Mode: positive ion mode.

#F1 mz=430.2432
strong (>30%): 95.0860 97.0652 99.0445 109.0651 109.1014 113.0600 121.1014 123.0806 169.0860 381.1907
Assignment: C21H36NO8+; most likely C21H32O8 as [M+NH4]+. No structure assigned. (p = 0.83). RT = 533 s.
Peaks:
- 95.0860 = C7H11+
- 97.0652 = C6H9O+
- 99.0445 = C5H7O2+
- 109.0651 = C7H9O+
- 109.1014 = C8H13+
- 113.0600 = C6H9O2+
- 169.0860 = C9H13O3+
- 381.1907 = C20H29O7+ loss of CH7NO

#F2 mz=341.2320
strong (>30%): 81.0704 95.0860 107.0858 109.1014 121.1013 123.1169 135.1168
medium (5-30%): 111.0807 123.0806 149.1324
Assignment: Tentative composition C19H33O5+. This scan alone may not settle the call. (p = 0.89). RT = 603 s.
Peaks:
- 81.0704 = C6H9+
- 95.0860 = C7H11+
- 107.0858 = C8H11+
- 109.1014 = C8H13+
- 111.0807 = C7H11O+
- 123.1169 = C9H15+
- 135.1168 = C10H15+
- 149.1324 = C11H17+ loss of C8H16O5

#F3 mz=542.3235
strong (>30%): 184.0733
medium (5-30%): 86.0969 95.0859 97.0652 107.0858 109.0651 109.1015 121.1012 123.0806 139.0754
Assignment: Tentative composition C28H49NO7P+. Class: Glycerophospholipids. (p = 0.82). RT = 583 s.
Peaks:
- 86.0969 = C5H12N+
- 95.0859 = C7H11+
- 97.0652 = C6H9O+
- 107.0858 = C8H11+
- 109.0651 = C7H9O+
- 109.1015 = C8H13+
- 139.0754 = C8H11O2+
- 184.0733 = C5H15NO4P+

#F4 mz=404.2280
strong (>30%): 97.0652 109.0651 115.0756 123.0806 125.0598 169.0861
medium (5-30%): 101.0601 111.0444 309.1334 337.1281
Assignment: C19H34NO8+; most likely C19H30O8 as [M+NH4]+. No structure assigned. (p = 0.86). RT = 376 s.
Peaks:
- 97.0652 = C6H9O+
- 101.0601 = C5H9O2+
- 109.0651 = C7H9O+
- 111.0444 = C6H7O2+
- 115.0756 = C6H11O2+
- 125.0598 = C7H9O2+
- 169.0861 = C9H13O3+
- 309.1334 = C16H21O6+ loss of C3H13NO2

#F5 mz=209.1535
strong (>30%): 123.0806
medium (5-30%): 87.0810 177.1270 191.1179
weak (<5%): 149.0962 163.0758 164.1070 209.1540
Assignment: C13H21O2+; most likely C13H20O2 as [M+H]+. No structure assigned. (p = 0.82). RT = 181 s.
Peaks:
- 87.0810 = C5H11O+ loss of C8H10O
- 177.1270 = C12H17O+ loss of CH4O
- 209.1540 = precursor

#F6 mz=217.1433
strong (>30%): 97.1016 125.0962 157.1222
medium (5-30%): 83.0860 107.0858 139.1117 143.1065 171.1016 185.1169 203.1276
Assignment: [M+H]+ of C11H20O4; best candidate, uncertain: Dimethyl azelate, COC(=O)CCCCCCCC(=O)OC. Class: Fatty Acyls. (p = 0.69). RT = 539 s.
Peaks:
- 83.0860 = C6H11+ loss of C5H10O4
- 97.1016 = C7H13+ loss of C4H8O4
- 107.0858 = C8H11+ loss of C3H10O4
- 125.0962 = C8H13O+ loss of C3H8O3
- 139.1117 = C9H15O+ loss of C2H6O3
- 143.1065 = C8H15O2+ loss of C3H6O2
- 157.1222 = C9H17O2+ loss of C2H4O2
- 171.1016 = C9H15O3+ loss of C2H6O
- 185.1169 = C10H17O3+ loss of CH4O
- 203.1276 = C10H19O4+ loss of CH2
Ranked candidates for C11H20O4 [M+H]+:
- Dimethyl azelate, COC(=O)CCCCCCCC(=O)OC (0.69)
- 10-Methoxy-10-oxodecanoic acid, COC(=O)CCCCCCCCC(=O)O (0.04)
- none of these (0.27)

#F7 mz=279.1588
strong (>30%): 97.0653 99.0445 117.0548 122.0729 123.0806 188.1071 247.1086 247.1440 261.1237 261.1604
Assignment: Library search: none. Ranked ion formulas (unconfirmed): C16H23O4+ 0.33. Small ions: 117.0548 C5H9O3+, 99.0445 C5H7O2+, 97.0653 C6H9O+. RT = 223 s

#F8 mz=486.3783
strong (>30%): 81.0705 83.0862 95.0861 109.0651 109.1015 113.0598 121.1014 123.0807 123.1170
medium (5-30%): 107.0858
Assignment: C27H52NO6+; most likely C27H48O6 as [M+NH4]+. No structure assigned. (p = 0.83). RT = 676 s.
Peaks:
- 81.0705 = C6H9+
- 83.0862 = C6H11+
- 95.0861 = C7H11+
- 107.0858 = C8H11+
- 109.0651 = C7H9O+
- 109.1015 = C8H13+
- 113.0598 = C6H9O2+
- 123.1170 = C9H15+

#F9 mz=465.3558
strong (>30%): 465.3553
medium (5-30%): 81.0706 83.0861 95.0860 107.0858 109.1015 121.1014 123.1170 135.1166 137.1329
Assignment: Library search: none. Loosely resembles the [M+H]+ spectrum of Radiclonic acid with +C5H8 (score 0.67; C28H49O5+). Ranked ion formulas (unconfirmed): C28H49O5+ 0.35. Small ions: 137.1329 C10H17+, 135.1166 C10H15+, 123.1170 C9H15+, 109.1015 C8H13+, 107.0858 C8H11+, 95.0860 C7H11+. RT = 704 s

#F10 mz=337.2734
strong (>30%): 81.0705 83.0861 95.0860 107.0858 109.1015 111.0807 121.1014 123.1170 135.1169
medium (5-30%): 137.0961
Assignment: Tentatively the lipid MG 18:2 (C21H38O4, [M+H-H2O]+). (p = 0.62). RT = 659 s.
Peaks:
- 81.0705 = C6H9+
- 83.0861 = C6H11+
- 95.0860 = C7H11+
- 107.0858 = C8H11+
- 109.1015 = C8H13+
- 111.0807 = C7H11O+
- 123.1170 = C9H15+
- 135.1169 = C10H15+

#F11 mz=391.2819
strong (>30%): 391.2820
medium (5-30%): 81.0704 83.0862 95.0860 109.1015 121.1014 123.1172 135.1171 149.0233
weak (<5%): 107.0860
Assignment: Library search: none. Ranked ion formulas (unconfirmed): C22H40NaO4+ 0.12. Small ions: 135.1171 C10H15+, 123.1172 C9H15+, 109.1015 C8H13+, 107.0860 C8H11+, 95.0860 C7H11+, 81.0704 C6H9+. RT = 659 s

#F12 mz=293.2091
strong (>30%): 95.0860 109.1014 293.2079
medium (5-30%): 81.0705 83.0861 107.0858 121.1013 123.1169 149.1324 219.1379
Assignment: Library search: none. No formula scored well. Small ions: 149.1324 C11H17+, 123.1169 C9H15+, 109.1014 C8H13+, 95.0860 C7H11+. RT = 630 s

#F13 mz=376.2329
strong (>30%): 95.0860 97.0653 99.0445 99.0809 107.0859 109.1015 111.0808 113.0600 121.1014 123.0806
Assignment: Tentative composition C18H34NO7+. Another ion of the same compound would help confirm this. (p = 0.81). RT = 560 s.
Peaks:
- 95.0860 = C7H11+
- 97.0653 = C6H9O+
- 99.0445 = C5H7O2+
- 99.0809 = C6H11O+
- 107.0859 = C8H11+
- 109.1015 = C8H13+
- 111.0808 = C7H11O+
- 113.0600 = C6H9O2+

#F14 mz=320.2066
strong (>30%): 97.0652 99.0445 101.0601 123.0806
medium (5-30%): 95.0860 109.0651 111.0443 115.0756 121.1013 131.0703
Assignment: C15H30NO6+; most likely C15H26O6 as [M+NH4]+. No structure assigned. (p = 0.90). RT = 391 s.
Peaks:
- 95.0860 = C7H11+
- 97.0652 = C6H9O+
- 99.0445 = C5H7O2+
- 101.0601 = C5H9O2+
- 109.0651 = C7H9O+
- 111.0443 = C6H7O2+
- 115.0756 = C6H11O2+
- 131.0703 = C6H11O3+ loss of C9H19NO3
Ranked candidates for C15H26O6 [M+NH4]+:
- CC1(C)OCC(C2OC(C)(C)OC2C2COC(C)(C)O2)O1 (0.22)
- CC1(C)OCC(C2OC(C)(C)OC3COC(C)(C)OC32)O1 (0.04)
- none of these (0.74)

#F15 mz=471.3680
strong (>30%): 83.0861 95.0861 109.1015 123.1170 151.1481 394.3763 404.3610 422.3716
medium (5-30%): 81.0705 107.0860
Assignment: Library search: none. Ranked ion formulas (unconfirmed): C27H51O6+ 0.57. The first would be C27H50O6 as [M+H]+. Assuming C27H51O6+: main product ions: 151.1481 C11H19+, 123.1170 C9H15+, 109.1015 C8H13+, 107.0860 C8H11+, 95.0861 C7H11+, 83.0861 C6H11+, 81.0705 C6H9+. RT = 684 s

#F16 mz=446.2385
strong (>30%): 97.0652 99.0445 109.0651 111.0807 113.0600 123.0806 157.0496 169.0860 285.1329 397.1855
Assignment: C21H36NO9+; most likely C21H32O9 as [M+NH4]+. No structure assigned. (p = 0.86). RT = 488 s.
Peaks:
- 97.0652 = C6H9O+
- 99.0445 = C5H7O2+
- 109.0651 = C7H9O+
- 111.0807 = C7H11O+
- 113.0600 = C6H9O2+
- 157.0496 = C7H9O4+
- 169.0860 = C9H13O3+
- 285.1329 = C14H21O6+ loss of C7H15NO3
- 397.1855 = C20H29O8+ loss of CH7NO

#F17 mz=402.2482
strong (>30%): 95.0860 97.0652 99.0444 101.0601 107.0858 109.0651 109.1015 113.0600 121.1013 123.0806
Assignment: Tentative composition C20H36NO7+. (p = 0.76). RT = 596 s.
Peaks:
- 95.0860 = C7H11+
- 97.0652 = C6H9O+
- 99.0444 = C5H7O2+
- 101.0601 = C5H9O2+
- 107.0858 = C8H11+
- 109.0651 = C7H9O+
- 109.1015 = C8H13+
- 113.0600 = C6H9O2+

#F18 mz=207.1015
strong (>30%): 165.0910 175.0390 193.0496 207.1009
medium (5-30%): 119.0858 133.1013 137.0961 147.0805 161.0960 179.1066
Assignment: The ion is C12H15O3+. (p = 1.00). RT = 352 s.
Peaks:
- 119.0858 = C9H11+ loss of C3H4O3
- 147.0805 = C10H11O+ loss of C2H4O2
- 161.0960 = C11H13O+ loss of CH2O2
- 165.0910 = C10H13O2+ loss of C2H2O
- 179.1066 = C11H15O2+ loss of CO
- 207.1009 = precursor

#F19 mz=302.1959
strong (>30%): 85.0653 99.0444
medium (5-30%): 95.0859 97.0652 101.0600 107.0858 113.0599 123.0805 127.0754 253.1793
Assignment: C15H28NO5+; most likely C15H24O5 as [M+NH4]+. No structure assigned. (p = 0.83). RT = 539 s.
Peaks:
- 85.0653 = C5H9O+
- 95.0859 = C7H11+
- 97.0652 = C6H9O+
- 99.0444 = C5H7O2+
- 101.0600 = C5H9O2+
- 107.0858 = C8H11+ loss of C7H17NO5
- 113.0599 = C6H9O2+ loss of C9H19NO3
- 127.0754 = C7H11O2+ loss of C8H17NO3

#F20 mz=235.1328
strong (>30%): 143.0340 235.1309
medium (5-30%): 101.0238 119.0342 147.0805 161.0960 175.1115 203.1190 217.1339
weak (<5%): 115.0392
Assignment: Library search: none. No formula scored well. Neutral losses: C2H4O2 to 175.1115. Small ions: 115.0392 C5H7O3+, 101.0238 C4H5O3+. RT = 213 s

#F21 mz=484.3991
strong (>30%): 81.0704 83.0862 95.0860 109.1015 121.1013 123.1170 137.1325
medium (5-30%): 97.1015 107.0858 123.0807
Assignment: Tentative composition C28H54NO5+. (p = 0.69). RT = 697 s.
Peaks:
- 81.0704 = C6H9+
- 83.0862 = C6H11+
- 95.0860 = C7H11+
- 97.1015 = C7H13+
- 107.0858 = C8H11+
- 109.1015 = C8H13+
- 123.1170 = C9H15+
- 137.1325 = C10H17+

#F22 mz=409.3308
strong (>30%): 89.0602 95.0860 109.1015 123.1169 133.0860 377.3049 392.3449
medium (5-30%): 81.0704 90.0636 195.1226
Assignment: Tentative composition C25H45O4+. (p = 0.80). RT = 679 s.
Peaks:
- 81.0704 = C6H9+
- 95.0860 = C7H11+
- 109.1015 = C8H13+
- 123.1169 = C9H15+
- 377.3049 = C24H41O3+ loss of CH4O

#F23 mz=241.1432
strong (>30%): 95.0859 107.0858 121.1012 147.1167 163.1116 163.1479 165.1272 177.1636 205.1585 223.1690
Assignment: The ion is C13H21O4+. (p = 0.97). RT = 515 s.
Peaks:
- 95.0859 = C7H11+ loss of C6H10O4
- 107.0858 = C8H11+ loss of C5H10O4
- 147.1167 = C11H15+ loss of C2H6O4
- 163.1116 = C11H15O+ loss of C2H6O3
- 163.1479 = C12H19+ loss of CH2O4
- 165.1272 = C11H17O+ loss of C2H4O3

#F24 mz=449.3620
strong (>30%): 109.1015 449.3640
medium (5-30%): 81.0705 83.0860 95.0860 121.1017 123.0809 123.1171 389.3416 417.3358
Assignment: Tentative composition C28H49O4+. (p = 0.90). RT = 707 s.
Peaks:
- 81.0705 = C6H9+
- 83.0860 = C6H11+
- 95.0860 = C7H11+
- 109.1015 = C8H13+
- 123.1171 = C9H15+
- 389.3416 = C26H45O2+ loss of C2H4O2
- 417.3358 = C27H45O3+ loss of CH4O
- 449.3640 = precursor

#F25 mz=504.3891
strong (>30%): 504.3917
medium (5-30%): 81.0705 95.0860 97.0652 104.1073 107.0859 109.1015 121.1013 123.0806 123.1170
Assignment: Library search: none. Ranked ion formulas (unconfirmed): C27H54NO7+ 0.81. Assuming C27H54NO7+: fragment formulas: 123.1170 C9H15+, 109.1015 C8H13+, 107.0859 C8H11+, 97.0652 C6H9O+, 95.0860 C7H11+, 81.0705 C6H9+. RT = 627 s

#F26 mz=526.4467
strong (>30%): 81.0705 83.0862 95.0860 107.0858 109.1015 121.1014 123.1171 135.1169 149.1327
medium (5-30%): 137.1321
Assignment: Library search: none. Ranked ion formulas (unconfirmed): C31H60NO5+ 0.87. Assuming C31H60NO5+: main product ions: 149.1327 C11H17+, 137.1321 C10H17+, 135.1169 C10H15+, 123.1171 C9H15+, 109.1015 C8H13+, 107.0858 C8H11+, 95.0860 C7H11+, 83.0862 C6H11+, 81.0705 C6H9+. RT = 708 s

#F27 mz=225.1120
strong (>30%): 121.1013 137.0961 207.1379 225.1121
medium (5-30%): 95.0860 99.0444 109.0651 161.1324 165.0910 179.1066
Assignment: C12H17O4+; most likely C12H16O4 as [M+H]+. No structure assigned. (p = 0.87). RT = 395 s.
Peaks:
- 95.0860 = C7H11+ loss of C5H6O4
- 99.0444 = C5H7O2+ loss of C7H10O2
- 109.0651 = C7H9O+ loss of C5H8O3
- 165.0910 = C10H13O2+ loss of C2H4O2
- 179.1066 = C11H15O2+ loss of CH2O2
- 225.1121 = precursor

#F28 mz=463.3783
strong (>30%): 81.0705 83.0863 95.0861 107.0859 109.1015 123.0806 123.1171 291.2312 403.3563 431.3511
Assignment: Tentative composition C29H51O4+. (p = 0.81). RT = 713 s.
Peaks:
- 81.0705 = C6H9+
- 83.0863 = C6H11+
- 95.0861 = C7H11+
- 107.0859 = C8H11+
- 109.1015 = C8H13+
- 123.1171 = C9H15+
- 291.2312 = C19H31O2+ loss of C10H20O2
- 403.3563 = C27H47O2+ loss of C2H4O2
- 431.3511 = C28H47O3+ loss of CH4O

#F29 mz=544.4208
strong (>30%): 81.0705 83.0862 95.0860 107.0860 109.0651 109.1014 121.1014 123.0806 123.1169 137.1322
Assignment: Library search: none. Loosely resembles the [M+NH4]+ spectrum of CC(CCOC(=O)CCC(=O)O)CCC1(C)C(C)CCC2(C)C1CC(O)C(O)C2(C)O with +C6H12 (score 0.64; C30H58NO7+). Ranked ion formulas (unconfirmed): C30H58NO7+ 0.78. Assuming C30H58NO7+: assigned ions: 137.1322 C10H17+, 123.1169 C9H15+, 109.1014 C8H13+, 109.0651 C7H9O+, 107.0860 C8H11+, 95.0860 C7H11+, 83.0862 C6H11+, 81.0705 C6H9+. RT = 672 s

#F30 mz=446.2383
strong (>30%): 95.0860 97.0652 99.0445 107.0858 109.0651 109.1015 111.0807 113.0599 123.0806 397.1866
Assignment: C21H36NO9+; most likely C21H32O9 as [M+NH4]+. No structure assigned. (p = 0.87). RT = 532 s.
Peaks:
- 95.0860 = C7H11+
- 97.0652 = C6H9O+
- 99.0445 = C5H7O2+
- 107.0858 = C8H11+
- 109.0651 = C7H9O+
- 109.1015 = C8H13+
- 111.0807 = C7H11O+
- 113.0599 = C6H9O2+
- 397.1866 = C20H29O8+ loss of CH7NO

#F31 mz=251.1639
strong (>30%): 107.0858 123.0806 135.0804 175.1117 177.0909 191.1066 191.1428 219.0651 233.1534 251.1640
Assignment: The ion is C15H23O3+. (p = 1.00). RT = 462 s.
Peaks:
- 107.0858 = C8H11+ loss of C7H12O3
- 135.0804 = C9H11O+ loss of C6H12O2
- 175.1117 = C12H15O+ loss of C3H8O2
- 177.0909 = C11H13O2+ loss of C4H10O
- 191.1066 = C12H15O2+ loss of C3H8O
- 191.1428 = C13H19O+ loss of C2H4O2
- 233.1534 = C15H21O2+ loss of H2O
- 251.1640 = precursor

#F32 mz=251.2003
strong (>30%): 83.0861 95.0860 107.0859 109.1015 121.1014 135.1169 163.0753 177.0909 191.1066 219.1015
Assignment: C16H27O2+; most likely C16H26O2 as [M+H]+. No structure assigned. (p = 0.71). RT = 519 s.
Peaks:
- 83.0861 = C6H11+ loss of C10H16O2
- 95.0860 = C7H11+ loss of C9H16O2
- 107.0859 = C8H11+ loss of C8H16O2
- 109.1015 = C8H13+ loss of C8H14O2
- 135.1169 = C10H15+ loss of C6H12O2

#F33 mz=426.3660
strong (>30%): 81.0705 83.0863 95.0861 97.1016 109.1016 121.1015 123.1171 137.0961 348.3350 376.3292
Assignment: C26H49O4+; most likely C26H48O4 as [M+H]+. No structure assigned. Class: Fatty Acyls. What was isolated is the M+1 isotope of that ion. (p = 0.78). RT = 689 s

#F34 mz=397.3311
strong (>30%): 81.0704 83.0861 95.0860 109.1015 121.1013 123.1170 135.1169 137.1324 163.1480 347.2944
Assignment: C24H45O4+; most likely C24H44O4 as [M+H]+. No structure assigned. Class: Fatty Acyls. (p = 0.84). RT = 673 s.
Peaks:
- 81.0704 = C6H9+
- 83.0861 = C6H11+
- 95.0860 = C7H11+
- 109.1015 = C8H13+
- 123.1170 = C9H15+
- 135.1169 = C10H15+
- 137.1324 = C10H17+
- 163.1480 = C12H19+
- 347.2944 = C23H39O2+ loss of CH6O2
Ranked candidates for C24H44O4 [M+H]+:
- dimethyl (E)-docos-11-enedioate, COC(=O)CCCCCCCCCC=CCCCCCCCCCC(=O)OC (0.30)
- none of these (0.70)

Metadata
Source given for the study: environmental samples
Mass spectrometer: Q Exactive
This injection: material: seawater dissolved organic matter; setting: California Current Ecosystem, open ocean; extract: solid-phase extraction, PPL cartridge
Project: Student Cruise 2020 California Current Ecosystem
